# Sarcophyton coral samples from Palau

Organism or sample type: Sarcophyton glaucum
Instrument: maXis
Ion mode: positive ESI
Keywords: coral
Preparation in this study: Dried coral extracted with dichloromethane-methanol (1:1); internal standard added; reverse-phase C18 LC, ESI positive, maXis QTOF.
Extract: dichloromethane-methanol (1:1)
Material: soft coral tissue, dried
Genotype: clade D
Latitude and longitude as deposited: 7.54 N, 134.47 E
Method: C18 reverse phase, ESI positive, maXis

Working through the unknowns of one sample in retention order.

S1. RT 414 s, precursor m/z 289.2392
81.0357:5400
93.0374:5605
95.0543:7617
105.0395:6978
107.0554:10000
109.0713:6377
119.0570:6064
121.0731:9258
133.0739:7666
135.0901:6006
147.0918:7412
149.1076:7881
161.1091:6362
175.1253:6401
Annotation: By mass alone: 149.1076 C9H13N2+.

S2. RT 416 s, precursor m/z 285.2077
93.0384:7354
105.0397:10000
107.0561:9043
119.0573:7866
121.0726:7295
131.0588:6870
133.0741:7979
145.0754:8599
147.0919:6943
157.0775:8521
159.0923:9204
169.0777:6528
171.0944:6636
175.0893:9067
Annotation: Unassigned.

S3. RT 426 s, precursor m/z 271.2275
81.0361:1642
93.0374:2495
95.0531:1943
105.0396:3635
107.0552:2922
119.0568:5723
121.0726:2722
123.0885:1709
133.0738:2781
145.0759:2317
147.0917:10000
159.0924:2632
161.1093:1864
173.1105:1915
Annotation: No annotation.

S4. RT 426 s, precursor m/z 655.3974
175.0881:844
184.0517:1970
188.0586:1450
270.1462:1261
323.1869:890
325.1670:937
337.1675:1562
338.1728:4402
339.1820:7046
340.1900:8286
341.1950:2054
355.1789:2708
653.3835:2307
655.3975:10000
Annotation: Ion formula probably C40H56NaO6+.

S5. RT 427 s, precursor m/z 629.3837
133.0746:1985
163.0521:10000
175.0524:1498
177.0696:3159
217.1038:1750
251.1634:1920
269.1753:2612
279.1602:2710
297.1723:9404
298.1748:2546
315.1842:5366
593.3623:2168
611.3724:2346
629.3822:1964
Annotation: Neutral losses: H2O to 611.3724, 2 H2O to 593.3623.

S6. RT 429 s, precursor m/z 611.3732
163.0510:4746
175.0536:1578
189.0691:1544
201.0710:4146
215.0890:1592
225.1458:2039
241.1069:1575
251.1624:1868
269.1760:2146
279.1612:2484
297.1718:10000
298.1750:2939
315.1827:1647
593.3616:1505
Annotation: Neutral losses: H2O to 593.3616.

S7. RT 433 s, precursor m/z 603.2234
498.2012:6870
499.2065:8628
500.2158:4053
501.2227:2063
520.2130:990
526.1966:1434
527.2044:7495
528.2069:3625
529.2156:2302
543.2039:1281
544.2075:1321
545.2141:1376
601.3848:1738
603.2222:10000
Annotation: Unknown.

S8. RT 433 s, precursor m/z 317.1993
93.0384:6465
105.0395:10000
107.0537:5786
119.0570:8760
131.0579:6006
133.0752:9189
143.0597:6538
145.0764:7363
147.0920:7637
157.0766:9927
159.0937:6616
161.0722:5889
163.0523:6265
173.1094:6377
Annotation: Unassigned.

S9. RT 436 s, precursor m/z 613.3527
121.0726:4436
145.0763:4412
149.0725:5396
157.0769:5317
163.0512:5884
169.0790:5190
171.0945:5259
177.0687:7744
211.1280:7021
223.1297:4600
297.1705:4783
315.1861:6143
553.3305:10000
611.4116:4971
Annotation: Neutral losses: C2H4O2 to 553.3305.

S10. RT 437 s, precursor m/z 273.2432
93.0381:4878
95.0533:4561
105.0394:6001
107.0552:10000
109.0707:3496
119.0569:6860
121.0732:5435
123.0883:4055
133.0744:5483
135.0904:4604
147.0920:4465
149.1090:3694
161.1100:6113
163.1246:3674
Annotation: Unknown.

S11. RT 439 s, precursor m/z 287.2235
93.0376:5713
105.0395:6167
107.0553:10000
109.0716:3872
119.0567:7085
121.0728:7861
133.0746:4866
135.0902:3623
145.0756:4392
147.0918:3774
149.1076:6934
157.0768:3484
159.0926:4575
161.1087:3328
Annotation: By mass alone: 149.1076 C9H13N2+.

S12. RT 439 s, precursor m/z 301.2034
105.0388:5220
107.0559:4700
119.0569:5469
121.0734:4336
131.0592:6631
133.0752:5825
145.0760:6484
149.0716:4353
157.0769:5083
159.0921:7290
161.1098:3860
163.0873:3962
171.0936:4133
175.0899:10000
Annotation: No confident match or formula.

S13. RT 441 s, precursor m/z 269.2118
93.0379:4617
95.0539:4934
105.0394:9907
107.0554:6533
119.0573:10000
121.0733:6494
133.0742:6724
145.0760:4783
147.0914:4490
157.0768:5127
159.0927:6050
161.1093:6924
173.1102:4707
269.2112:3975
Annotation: No confident match or formula.

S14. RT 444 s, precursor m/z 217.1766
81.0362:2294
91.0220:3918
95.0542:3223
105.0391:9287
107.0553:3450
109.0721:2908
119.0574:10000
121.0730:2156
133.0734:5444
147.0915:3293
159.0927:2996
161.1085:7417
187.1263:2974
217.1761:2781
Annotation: Unassigned.

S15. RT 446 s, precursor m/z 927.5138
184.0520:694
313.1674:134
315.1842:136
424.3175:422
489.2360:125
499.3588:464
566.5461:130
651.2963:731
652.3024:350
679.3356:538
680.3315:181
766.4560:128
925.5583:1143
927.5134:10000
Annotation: Not annotated.
